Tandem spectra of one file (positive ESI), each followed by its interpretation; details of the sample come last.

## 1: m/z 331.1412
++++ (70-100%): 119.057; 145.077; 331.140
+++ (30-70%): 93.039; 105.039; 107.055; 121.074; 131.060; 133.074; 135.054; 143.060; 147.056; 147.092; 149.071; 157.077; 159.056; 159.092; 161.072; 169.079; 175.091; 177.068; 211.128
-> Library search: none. No confident formula. RT = 1.8 min

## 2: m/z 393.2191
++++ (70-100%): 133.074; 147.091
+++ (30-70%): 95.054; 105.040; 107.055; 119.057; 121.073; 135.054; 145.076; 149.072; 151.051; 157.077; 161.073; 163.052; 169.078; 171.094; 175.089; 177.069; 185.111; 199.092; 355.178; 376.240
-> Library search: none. No confident formula. RT = 3.9 min

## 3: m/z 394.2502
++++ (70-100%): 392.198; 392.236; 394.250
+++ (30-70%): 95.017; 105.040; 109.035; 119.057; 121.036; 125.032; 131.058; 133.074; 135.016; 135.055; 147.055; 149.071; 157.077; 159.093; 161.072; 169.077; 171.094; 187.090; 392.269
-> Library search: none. No confident formula. RT = 0.5 min

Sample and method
Source: Sarcophyton trocheliophorum
Instrument: maXis
Sample metadata: extract: dichloromethane-methanol (1:1); setting: West Channel; latitude and longitude as deposited: 7.54 N, 134.47 E; material: soft coral crude extract; method: C18 reverse phase, ESI positive, maXis
Data set: Sarcophyton coral samples from Palau
Tags: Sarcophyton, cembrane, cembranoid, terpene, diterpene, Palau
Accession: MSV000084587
